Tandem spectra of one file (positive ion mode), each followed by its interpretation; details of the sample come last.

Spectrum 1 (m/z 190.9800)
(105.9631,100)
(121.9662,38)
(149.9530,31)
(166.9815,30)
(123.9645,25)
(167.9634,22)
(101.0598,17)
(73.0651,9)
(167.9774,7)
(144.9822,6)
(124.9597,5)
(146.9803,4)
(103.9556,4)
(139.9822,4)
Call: Reads as inorganic or metal-containing ion. Retention 2.9 min.

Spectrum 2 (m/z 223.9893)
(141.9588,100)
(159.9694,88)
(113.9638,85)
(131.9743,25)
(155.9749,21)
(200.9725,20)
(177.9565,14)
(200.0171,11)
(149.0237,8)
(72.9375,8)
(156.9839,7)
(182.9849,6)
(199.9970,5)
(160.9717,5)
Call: Reads as inorganic or metal-containing ion. Retention 2.7 min.

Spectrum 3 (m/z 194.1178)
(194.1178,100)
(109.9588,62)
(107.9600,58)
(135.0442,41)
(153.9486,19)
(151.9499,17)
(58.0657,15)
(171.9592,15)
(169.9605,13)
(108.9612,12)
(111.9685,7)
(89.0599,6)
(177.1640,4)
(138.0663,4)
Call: Ion C11H16NO2+, likely [M+H]+ of C11H15NO2; structure open. Some main peaks are unassigned, so the spectrum may be mixed. Retention 2.9 min.

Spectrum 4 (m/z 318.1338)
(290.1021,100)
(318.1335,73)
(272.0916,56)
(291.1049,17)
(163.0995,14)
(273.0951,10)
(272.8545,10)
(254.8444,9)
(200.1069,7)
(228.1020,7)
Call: Ion C17H20NO5+, likely [M+H]+ of C17H19NO5; structure open. Retention 2.9 min.
Peak formulas, by exact mass: 200.1069 C13H14NO+; 228.1020 C14H14NO2+; 272.0916 C15H14NO4+; 290.1021 C15H16NO5+; 318.1335 C17H20NO5+ precursor

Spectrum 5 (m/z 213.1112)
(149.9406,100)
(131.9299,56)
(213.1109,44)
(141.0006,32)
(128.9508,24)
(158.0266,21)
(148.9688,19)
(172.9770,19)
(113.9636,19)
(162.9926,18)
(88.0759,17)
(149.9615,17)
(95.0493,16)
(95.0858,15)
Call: The ion is C11H17O4+. A better scan would help confirm this. Some main peaks are unassigned, so the spectrum may be mixed. Retention 2.8 min.

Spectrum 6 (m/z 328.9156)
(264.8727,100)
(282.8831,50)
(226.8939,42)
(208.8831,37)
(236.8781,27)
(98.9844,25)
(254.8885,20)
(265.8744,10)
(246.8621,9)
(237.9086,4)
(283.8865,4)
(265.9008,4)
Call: Reads as inorganic or metal-containing ion. Retention 2.7 min.

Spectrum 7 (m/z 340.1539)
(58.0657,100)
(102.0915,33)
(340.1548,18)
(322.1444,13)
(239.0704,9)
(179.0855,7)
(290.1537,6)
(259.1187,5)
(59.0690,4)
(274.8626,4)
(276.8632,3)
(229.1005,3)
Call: Tentative composition C20H22NO4+. A better scan would help confirm this. Retention 2.8 min.
Peak formulas, by exact mass: 58.0657 C3H8N+; 102.0915 C5H12NO+; 179.0855 C14H11+; 239.0704 C15H11O3+; 322.1444 C20H20NO3+; 340.1548 C20H22NO4+ precursor

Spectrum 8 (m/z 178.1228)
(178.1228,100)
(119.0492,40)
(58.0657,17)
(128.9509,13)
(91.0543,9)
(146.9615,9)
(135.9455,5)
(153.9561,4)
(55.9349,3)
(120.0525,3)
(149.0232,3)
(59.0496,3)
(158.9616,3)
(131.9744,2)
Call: [M]+ of C11H16NO; best candidate, uncertain: trimethyl(phenacyl)azanium, C[N+](C)(C)CC(=O)c1ccccc1. Retention 2.7 min.
Peak formulas, by exact mass: 58.0657 C3H8N+; 59.0496 C3H7O+; 91.0543 C7H7+; 119.0492 C8H7O+; 178.1228 C11H16NO+ precursor
Candidates for C11H16NO [M]+, with the chance of each: trimethyl(phenacyl)azanium, C[N+](C)(C)CC(=O)c1ccccc1 (61%); none of these (39%)

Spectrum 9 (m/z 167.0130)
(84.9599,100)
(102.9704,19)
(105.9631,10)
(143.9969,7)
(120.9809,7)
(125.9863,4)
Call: Likely calcium adduct ion: CaC5H7N2O2+. Retention 2.7 min.

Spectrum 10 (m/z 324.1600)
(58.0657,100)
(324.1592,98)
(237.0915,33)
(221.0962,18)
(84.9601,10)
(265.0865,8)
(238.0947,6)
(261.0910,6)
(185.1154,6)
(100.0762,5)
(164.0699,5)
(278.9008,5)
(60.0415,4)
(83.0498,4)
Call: Tentative composition C20H22NO3+. Retention 2.6 min.
Peak formulas, by exact mass: 58.0657 C3H8N+; 83.0498 C5H7O+; 100.0762 C5H10NO+; 164.0699 C9H10NO2+; 221.0962 C16H13O+; 237.0915 C16H13O2+; 261.0910 C18H13O2+; 265.0865 C17H13O3+; 324.1592 C20H22NO3+ precursor

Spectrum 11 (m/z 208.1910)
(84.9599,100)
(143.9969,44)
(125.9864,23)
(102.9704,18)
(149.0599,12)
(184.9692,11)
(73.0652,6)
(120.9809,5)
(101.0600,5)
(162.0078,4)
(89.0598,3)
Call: Tentative composition C10H26NO3+. This spectrum alone may not be enough to confirm it. Some main peaks are unassigned, so the spectrum may be mixed. Retention 2.8 min.

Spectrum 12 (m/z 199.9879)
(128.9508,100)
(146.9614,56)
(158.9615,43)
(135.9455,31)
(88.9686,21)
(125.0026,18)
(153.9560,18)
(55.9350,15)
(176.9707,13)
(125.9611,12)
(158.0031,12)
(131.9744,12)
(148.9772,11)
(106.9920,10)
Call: Reads as inorganic or metal-containing ion. Retention 2.7 min.

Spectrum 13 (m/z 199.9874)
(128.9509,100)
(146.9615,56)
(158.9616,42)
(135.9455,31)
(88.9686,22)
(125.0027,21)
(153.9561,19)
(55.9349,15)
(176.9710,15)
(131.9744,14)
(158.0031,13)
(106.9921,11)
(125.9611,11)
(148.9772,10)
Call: Reads as inorganic or metal-containing ion. Retention 2.9 min.

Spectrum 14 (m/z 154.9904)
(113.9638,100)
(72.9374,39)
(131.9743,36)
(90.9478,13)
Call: Reads as inorganic or metal-containing ion. Retention 2.9 min.

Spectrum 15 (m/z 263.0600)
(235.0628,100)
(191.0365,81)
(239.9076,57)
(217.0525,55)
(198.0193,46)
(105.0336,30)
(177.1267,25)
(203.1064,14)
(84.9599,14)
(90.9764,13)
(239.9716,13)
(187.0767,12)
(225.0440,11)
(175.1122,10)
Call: Likely iron adduct ion: FeC9H19O5+. A better scan would help confirm this. Retention 2.8 min.

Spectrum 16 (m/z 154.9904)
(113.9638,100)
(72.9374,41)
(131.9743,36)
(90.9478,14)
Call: Reads as inorganic or metal-containing ion. Retention 2.7 min.

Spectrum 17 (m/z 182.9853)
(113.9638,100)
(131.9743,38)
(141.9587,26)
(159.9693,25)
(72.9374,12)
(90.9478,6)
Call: Reads as inorganic or metal-containing ion. Retention 2.9 min.

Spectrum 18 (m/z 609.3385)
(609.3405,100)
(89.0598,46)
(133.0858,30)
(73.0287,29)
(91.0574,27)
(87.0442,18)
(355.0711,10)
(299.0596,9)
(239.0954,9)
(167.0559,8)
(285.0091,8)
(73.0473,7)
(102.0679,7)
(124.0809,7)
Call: Likely Cc1cc(CCC(=O)OCCOCCOCCOC(=O)CCc2cc(C)c(O)c(C(C)(C)C)c2)cc(C(C)(C)C)c1O (C34H50O8, [M+Na]+). Class: Benzene and substituted derivatives. Another ion of the same compound would help confirm this. Retention 2.8 min.
Peak formulas, by exact mass: 73.0287 C3H5O2+; 87.0442 C4H7O2+; 167.0559 C5H11O6+; 609.3405 C34H50NaO8+ precursor

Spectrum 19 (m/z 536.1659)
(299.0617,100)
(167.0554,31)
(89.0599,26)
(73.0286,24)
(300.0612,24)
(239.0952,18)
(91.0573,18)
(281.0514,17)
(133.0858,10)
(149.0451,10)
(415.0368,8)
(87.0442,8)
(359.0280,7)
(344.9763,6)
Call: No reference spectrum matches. Formula: undetermined. Low-mass fragments fit 89.0599 C4H9O2+, 87.0442 C4H7O2+, 73.0286 C3H5O2+. Often a marker: 89.0599 (polyethylene glycol unit); isomers are possible. Retention 2.9 min.

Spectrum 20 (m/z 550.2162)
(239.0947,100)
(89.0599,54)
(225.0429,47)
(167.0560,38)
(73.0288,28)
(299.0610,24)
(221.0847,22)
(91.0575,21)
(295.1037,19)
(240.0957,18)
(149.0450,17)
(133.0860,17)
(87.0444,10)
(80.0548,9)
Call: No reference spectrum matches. Formula: undetermined. Low-mass fragments fit 89.0599 C4H9O2+, 87.0444 C4H7O2+, 73.0288 C3H5O2+. Often a marker: 89.0599 (polyethylene glycol unit); isomers are possible. Retention 2.8 min.

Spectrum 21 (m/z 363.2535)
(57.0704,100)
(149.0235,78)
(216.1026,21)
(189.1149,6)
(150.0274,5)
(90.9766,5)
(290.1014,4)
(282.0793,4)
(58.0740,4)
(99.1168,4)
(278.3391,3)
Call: Tentatively Diheptyl phthalate, CCCCCCCOC(=O)c1ccccc1C(=O)OCCCCCCC or a related isomer (C22H34O4, [M+H]+). A better scan would help confirm this. Retention 2.7 min.
Peak formulas, by exact mass: 57.0704 C4H9+; 149.0235 C8H5O3+
Candidates for C22H34O4 [M+H]+, with the chance of each: Diisoheptyl phthalate, CC(C)CCCCOC(=O)c1ccccc1C(=O)OCCCCC(C)C (22%); Diheptyl phthalate, CCCCCCCOC(=O)c1ccccc1C(=O)OCCCCCCC (12%); bis(4-methylhexyl) benzene-1,2-dicarboxylate, CCC(C)CCCOC(=O)c1ccccc1C(=O)OCCCC(C)CC (3%); none of these (63%)

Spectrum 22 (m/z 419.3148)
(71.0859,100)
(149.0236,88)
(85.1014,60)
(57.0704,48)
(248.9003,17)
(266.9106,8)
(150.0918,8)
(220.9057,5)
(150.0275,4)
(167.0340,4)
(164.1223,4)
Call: Ion C26H43O4+, likely [M+H]+ of C26H42O4; structure open. Retention 2.7 min.
Peak formulas, by exact mass: 57.0704 C4H9+; 71.0859 C5H11+; 85.1014 C6H13+; 149.0236 C8H5O3+; 167.0340 C8H7O4+
Candidates for C26H42O4 [M+H]+, with the chance of each: Diisononyl phthalate, CC(C)CCCCCCOC(=O)c1ccccc1C(=O)OCCCCCCC(C)C (30%); Bis(3,5,5-trimethylhexyl) phthalate, CC(CCOC(=O)c1ccccc1C(=O)OCCC(C)CC(C)(C)C)CC(C)(C)C (5%); bis(2,4-dimethylheptyl) benzene-1,2-dicarboxylate, CCCC(C)CC(C)COC(=O)c1ccccc1C(=O)OCC(C)CC(C)CCC (3%); none of these (62%)

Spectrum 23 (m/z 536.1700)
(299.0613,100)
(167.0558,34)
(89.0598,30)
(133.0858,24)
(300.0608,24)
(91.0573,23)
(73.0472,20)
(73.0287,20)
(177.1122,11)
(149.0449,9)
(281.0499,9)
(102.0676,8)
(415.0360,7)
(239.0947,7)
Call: Reads as siloxane background ion. Retention 2.7 min.

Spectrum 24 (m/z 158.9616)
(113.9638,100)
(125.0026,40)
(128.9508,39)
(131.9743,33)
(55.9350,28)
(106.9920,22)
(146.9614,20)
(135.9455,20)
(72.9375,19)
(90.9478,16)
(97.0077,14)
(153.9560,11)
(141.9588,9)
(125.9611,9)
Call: Reads as inorganic or metal-containing ion. Retention 2.9 min.

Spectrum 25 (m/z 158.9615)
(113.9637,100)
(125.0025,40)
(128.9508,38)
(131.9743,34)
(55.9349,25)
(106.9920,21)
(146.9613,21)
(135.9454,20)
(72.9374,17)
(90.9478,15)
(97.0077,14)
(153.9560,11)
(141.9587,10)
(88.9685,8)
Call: Reads as inorganic or metal-containing ion. Retention 2.7 min.

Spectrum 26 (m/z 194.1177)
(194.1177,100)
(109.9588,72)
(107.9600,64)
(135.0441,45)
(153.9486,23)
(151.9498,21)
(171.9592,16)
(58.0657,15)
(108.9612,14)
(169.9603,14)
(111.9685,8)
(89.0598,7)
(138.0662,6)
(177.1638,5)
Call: Ion C11H16NO2+, likely [M+H]+ of C11H15NO2; structure open. Some main peaks are unassigned, so the spectrum may be mixed. Retention 2.7 min.

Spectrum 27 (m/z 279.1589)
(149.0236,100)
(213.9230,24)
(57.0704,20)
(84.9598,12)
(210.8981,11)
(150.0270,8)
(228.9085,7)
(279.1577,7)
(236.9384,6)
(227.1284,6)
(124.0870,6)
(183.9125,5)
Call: The ion is C16H23O4+. A better scan would help confirm this. Retention 2.7 min.
Peak formulas, by exact mass: 57.0704 C4H9+; 149.0236 C8H5O3+; 227.1284 C12H19O4+; 279.1577 C16H23O4+ precursor

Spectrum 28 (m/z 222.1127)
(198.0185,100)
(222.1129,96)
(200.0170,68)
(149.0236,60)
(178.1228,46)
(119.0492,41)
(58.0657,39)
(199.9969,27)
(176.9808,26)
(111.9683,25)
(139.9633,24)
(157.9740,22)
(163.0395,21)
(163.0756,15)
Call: Tentative composition C12H16NO3+. Retention 2.8 min.

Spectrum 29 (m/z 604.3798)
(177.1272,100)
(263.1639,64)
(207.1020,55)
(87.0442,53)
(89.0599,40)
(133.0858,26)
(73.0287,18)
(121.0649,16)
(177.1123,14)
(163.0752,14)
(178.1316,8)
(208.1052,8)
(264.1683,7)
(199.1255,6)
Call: [M+NH4]+ of C34H50O8; probably Cc1cc(CCC(=O)OCCOCCOCCOC(=O)CCc2cc(C)c(O)c(C(C)(C)C)c2)cc(C(C)(C)C)c1O or a near isomer. Retention 2.7 min.
Peak formulas, by exact mass: 73.0287 C3H5O2+; 87.0442 C4H7O2+; 121.0649 C8H9O+; 163.0752 C10H11O2+; 177.1272 C12H17O+; 207.1020 C12H15O3+; 263.1639 C16H23O3+
Candidates for C34H50O8 [M+NH4]+, with the chance of each: Cc1cc(CCC(=O)OCCOCCOCCOC(=O)CCc2cc(C)c(O)c(C(C)(C)C)c2)cc(C(C)(C)C)c1O (26%); Cc1cc(O)c(C(C)(C)C)cc1CCC(=O)OCCOCCOCCOC(=O)CCc1cc(C(C)(C)C)c(O)cc1C (8%); CCCCc1cc(CCC(=O)OCCOCCOCCOC(=O)CCc2cc(C)c(O)c(CCCC)c2)cc(C)c1O (4%); Cc1cc(CCC(=O)OCCOCCOCCOC(=O)CCc2cc(C)c(O)c(CC(C)C)c2)cc(CC(C)C)c1O (4%); Cc1c(CCC(=O)OCCOCCOCCOC(=O)CCc2ccc(O)c(C(C)(C)C)c2C)ccc(O)c1C(C)(C)C (3%); none of these (55%)

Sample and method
Instrument: Q Exactive
Study design: Fecal metabolomics of male Sprague Dawley rats fed a control diet or a prebiotic diet (galactooligosaccharides and polydextrose) over several weeks. Samples were collected at two research sites, alongside environmental and blank controls.
Material: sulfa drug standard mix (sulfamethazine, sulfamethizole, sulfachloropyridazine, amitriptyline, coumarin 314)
Run type: standard
Title: ONR RatStudy
Accession: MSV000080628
